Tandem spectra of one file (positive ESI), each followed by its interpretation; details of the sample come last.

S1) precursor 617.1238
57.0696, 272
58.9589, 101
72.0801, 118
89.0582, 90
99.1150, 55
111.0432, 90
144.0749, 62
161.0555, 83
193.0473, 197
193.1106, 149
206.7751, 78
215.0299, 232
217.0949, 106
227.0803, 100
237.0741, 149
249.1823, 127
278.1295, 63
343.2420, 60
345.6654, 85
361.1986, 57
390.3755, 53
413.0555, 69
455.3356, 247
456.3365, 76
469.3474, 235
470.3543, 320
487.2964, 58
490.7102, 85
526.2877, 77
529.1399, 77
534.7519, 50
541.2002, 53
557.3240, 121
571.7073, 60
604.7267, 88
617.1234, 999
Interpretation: Best ion formula, uncertain: C30H26NaO13+. A better scan would help confirm this. It comes off at 14.7 min.

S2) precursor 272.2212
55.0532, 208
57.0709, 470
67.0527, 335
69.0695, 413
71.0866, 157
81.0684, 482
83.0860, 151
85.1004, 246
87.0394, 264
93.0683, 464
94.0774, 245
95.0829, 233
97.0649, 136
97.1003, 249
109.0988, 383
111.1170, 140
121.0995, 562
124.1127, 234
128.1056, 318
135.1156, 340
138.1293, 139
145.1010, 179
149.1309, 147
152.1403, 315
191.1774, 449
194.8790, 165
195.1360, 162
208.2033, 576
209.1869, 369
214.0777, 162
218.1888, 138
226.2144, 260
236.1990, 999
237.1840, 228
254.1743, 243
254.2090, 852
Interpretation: The ion is C15H30NO3+. A better scan would help confirm this. It comes off at 14.7 min.

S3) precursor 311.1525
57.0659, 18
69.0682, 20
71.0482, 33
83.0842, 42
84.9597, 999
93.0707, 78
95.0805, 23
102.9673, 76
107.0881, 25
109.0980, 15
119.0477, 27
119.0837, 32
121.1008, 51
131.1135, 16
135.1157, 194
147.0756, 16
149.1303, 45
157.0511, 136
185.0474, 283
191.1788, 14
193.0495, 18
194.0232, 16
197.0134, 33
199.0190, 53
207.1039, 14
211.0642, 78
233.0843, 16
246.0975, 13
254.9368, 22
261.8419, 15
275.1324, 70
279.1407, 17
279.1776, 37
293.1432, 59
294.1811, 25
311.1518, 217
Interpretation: No annotation. It comes off at 14.7 min.

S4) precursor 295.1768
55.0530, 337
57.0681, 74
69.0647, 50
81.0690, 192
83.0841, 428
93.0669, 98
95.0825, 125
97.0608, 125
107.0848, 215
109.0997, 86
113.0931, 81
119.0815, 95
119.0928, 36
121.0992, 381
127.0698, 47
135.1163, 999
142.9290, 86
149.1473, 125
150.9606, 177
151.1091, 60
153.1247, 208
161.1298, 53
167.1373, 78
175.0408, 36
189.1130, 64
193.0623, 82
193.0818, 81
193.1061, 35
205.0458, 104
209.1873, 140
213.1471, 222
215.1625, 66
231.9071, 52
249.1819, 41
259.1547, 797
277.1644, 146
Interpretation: Precursor loses 2 H2O to 259.1547. It comes off at 14.7 min.

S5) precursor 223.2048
57.0678, 155
59.0482, 446 = C3H7O+
69.0701, 151 = C5H9+
71.0832, 41
73.0639, 521 = C4H9O+
81.0691, 123 = C6H9+
83.0830, 86
91.0522, 206
105.0667, 39
107.0856, 505 = C8H11+
109.1002, 184 = C8H13+
115.1093, 215
119.0840, 37
121.0983, 402
125.0966, 99
127.1095, 157
133.1022, 75
135.1172, 999 = C10H15+ loss of C5H12O
137.1314, 124 = C10H17+ loss of C5H10O
138.1042, 167
139.1114, 283 = C9H15O+ loss of C6H12
140.9247, 75
145.0641, 65
149.0195, 97
149.0370, 20
149.1301, 65
163.1478, 232 = C12H19+ loss of C3H8O
165.1275, 19
167.1433, 216
172.8857, 67
178.0070, 80
178.8848, 94
191.1779, 88 = C14H23+ loss of CH4O
191.9005, 70
207.0334, 36
223.2029, 234 = precursor
Interpretation: Likely formula C15H26O ([M+H]+, ion C15H27O+). A better scan would help confirm this. Confidence 0.77. It comes off at 14.7 min.

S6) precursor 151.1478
55.0536, 242 = C4H7+ loss of C7H12
57.0702, 247 = C4H9+ loss of C7H10
67.0538, 46 = C5H7+ loss of C6H12
69.0702, 280 = C5H9+ loss of C6H10
69.0993, 10
80.0856, 17
81.9529, 20
84.9590, 44
88.9958, 73
90.9048, 86
95.0836, 475
103.0701, 18
109.0660, 151
109.1009, 999 = C8H13+ loss of C3H6
109.1461, 18
123.1138, 125
131.0801, 52
132.9776, 17
133.0258, 93
133.0458, 10
137.0036, 81
Interpretation: Likely formula C11H20O ([M+H-H2O]+, ion C11H19+). A better scan would help confirm this. Confidence 0.70. It comes off at 14.7 min.

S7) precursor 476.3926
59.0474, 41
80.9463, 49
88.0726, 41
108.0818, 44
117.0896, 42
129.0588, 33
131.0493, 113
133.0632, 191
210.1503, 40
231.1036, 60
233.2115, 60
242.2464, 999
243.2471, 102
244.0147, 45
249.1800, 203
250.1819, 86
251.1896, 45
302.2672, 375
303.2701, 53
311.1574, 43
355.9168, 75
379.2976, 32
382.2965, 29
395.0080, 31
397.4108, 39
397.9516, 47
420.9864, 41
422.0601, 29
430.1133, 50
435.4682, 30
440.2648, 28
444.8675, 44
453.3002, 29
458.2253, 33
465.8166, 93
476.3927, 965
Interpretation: Candidate ion formulas, none certain: C26H54NO6+ 0.52. Under C26H54NO6+: fragment formulas: 302.2672 C17H36NO3+, 242.2464 C15H32NO+, 133.0632 C9H9O+, 131.0493 C9H7O+, 117.0896 C6H13O2+. It comes off at 14.7 min.

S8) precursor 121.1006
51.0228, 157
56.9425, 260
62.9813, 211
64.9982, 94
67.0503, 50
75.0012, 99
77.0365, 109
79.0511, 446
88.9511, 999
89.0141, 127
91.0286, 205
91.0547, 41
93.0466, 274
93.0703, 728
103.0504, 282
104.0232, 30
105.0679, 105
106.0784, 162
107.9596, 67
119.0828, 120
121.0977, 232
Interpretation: The ion is C9H13+. Much of the strong signal is not assigned to this ion. It comes off at 14.7 min.

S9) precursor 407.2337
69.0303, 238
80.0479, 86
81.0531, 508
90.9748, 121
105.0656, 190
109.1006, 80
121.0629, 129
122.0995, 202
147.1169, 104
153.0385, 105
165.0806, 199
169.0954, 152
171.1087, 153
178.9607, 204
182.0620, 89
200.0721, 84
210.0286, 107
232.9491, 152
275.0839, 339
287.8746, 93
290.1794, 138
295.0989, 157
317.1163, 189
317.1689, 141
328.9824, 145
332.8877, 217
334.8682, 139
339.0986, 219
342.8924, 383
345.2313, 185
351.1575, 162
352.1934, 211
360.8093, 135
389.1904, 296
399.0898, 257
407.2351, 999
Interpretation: Not annotated. It comes off at 14.7 min.

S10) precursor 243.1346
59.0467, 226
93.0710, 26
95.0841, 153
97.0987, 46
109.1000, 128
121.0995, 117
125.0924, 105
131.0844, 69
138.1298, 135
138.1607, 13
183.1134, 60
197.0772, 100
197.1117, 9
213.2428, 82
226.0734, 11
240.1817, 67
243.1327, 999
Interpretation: The ion is C14H20NaO2+. Another ion of the same compound would help confirm this. It comes off at 14.8 min.

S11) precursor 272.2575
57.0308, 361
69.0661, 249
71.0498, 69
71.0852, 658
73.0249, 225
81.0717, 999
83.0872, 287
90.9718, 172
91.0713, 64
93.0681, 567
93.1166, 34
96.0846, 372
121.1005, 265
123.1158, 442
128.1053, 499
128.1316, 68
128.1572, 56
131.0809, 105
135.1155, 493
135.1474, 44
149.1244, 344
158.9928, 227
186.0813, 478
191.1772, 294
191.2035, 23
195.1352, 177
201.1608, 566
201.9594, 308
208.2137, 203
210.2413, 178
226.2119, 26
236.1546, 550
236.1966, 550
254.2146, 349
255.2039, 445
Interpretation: The ion is C16H34NO2+. Much of the strong signal is not assigned to this ion. It comes off at 14.8 min.

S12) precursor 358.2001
87.9806, 13
135.0818, 165
140.9234, 16
145.0997, 18
155.1037, 18
161.0968, 256
169.0837, 18
191.1062, 999 = C12H15O2+
191.1629, 15
191.8524, 18
192.1265, 14
201.1228, 17
205.0385, 14
207.0716, 11
263.1375, 42
266.1544, 11
267.1698, 28
276.9168, 33
280.1232, 25
280.1593, 16
281.1761, 24
282.1687, 76 = C15H24NO4+ loss of C6H4
290.9361, 17
294.1773, 69
297.7455, 12
299.1623, 19
301.2155, 11
326.1635, 27
327.0329, 16
328.1745, 15
Interpretation: [M+NH4]+ of C21H24O4; best candidate, uncertain: Bisphenol A diglycidyl ether, CC(C)(c1ccc(OCC2CO2)cc1)c1ccc(OCC2CO2)cc1. Class: Benzene and substituted derivatives. A better scan would help confirm this. Confidence 0.66. It comes off at 14.8 min.
Structure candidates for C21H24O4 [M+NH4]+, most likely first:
- 66% Bisphenol A diglycidyl ether, CC(C)(c1ccc(OCC2CO2)cc1)c1ccc(OCC2CO2)cc1
- 3% CC(C)(c1ccc(OCC2CO2)cc1)c1ccc(OC2COC2)cc1
- 3% CC1(Oc2ccc(C(C)(C)c3ccc(OC4(C)CO4)cc3)cc2)CO1
- 28% none of these

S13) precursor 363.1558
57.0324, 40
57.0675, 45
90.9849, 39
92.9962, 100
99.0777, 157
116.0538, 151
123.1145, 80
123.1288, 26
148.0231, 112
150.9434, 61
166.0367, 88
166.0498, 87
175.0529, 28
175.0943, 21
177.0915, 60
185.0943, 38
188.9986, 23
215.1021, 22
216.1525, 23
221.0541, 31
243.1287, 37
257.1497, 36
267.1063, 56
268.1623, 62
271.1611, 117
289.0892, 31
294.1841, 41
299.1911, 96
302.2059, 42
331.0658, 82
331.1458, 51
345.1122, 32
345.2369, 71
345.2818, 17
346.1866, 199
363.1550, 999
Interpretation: Best ion formula, uncertain: C21H24NaO4+. Another ion of the same compound would help confirm this. It comes off at 14.8 min.

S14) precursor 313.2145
55.0550, 135
71.9590, 44
80.9466, 97
88.9792, 110
91.0541, 317 = C7H7+
107.0817, 89
109.0980, 90
119.0487, 129 = C8H7O+
121.0991, 25
123.1152, 102 = C9H15+
127.1051, 49
130.1591, 34
135.0805, 999 = C9H11O+
139.1091, 58
149.0168, 109
149.0930, 132
153.0937, 90
175.1092, 37
181.1499, 59
191.1423, 231 = C13H19O+
197.0793, 107
201.0099, 111
217.1925, 158
230.9128, 103
241.1940, 32
247.9179, 35
249.0499, 56
250.9834, 56
259.2050, 73 = C18H27O+ loss of C3H2O
262.8965, 31
277.1640, 59
277.2148, 119
281.1776, 191
281.2100, 72
295.1487, 34
295.2287, 109
Interpretation: Likely formula C21H28O2 ([M+H]+, ion C21H29O2+). Confidence 0.76. It comes off at 14.8 min.
Structure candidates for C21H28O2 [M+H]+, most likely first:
- 13% CCC(CC)(c1cc(C)c(O)c(C)c1)c1cc(C)c(O)c(C)c1
- 5% CCCCC(c1cc(C)cc(C)c1O)c1cc(C)cc(C)c1O
- 3% CCC(C)C(c1ccc(OC)c(C)c1)c1ccc(OC)c(C)c1
- 79% none of these

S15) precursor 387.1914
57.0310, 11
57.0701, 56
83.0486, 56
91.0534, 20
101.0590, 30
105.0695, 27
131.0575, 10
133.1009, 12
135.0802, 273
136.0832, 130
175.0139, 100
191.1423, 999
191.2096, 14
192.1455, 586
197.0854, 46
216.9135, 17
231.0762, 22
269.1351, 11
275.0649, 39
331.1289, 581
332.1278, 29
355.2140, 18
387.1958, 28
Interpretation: Precursor loses C4H8 to 331.1289. Candidate ion formulas, none certain: C21H27N2O5+ 0.15. It comes off at 14.8 min.

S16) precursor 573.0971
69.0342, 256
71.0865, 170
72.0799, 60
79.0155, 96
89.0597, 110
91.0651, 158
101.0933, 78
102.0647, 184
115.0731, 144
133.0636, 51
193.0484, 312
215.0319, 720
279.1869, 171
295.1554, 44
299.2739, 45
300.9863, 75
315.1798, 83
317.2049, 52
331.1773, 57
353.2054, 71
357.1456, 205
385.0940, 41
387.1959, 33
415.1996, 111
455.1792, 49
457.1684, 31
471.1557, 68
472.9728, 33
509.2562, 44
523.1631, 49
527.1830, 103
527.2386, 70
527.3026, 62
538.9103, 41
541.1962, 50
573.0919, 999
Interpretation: Unknown. It comes off at 14.8 min.

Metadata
Organism: Mus musculus
Instrument: 6545 Q-TOF LC/MS
Preparation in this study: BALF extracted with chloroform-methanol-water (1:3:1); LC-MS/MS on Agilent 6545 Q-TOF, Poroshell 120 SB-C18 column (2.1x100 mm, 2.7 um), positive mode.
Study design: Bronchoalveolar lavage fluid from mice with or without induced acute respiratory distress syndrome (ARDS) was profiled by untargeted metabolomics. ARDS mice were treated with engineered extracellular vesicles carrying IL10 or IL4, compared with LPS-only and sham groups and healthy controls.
Treatment: sham (no EV treatment)
Latitude and longitude as deposited: 40.00 N, 83.02 W
Extract: chloroform-methanol-water (1:3:1)
Health: ARDS model
Material: bronchoalveolar lavage fluid
Study: Metadata upload MSV000089900 -GNPS - Untargeted metabolomics of mice BALF (treatment of ARDS with engineered EVs) (POSITIVE mode)
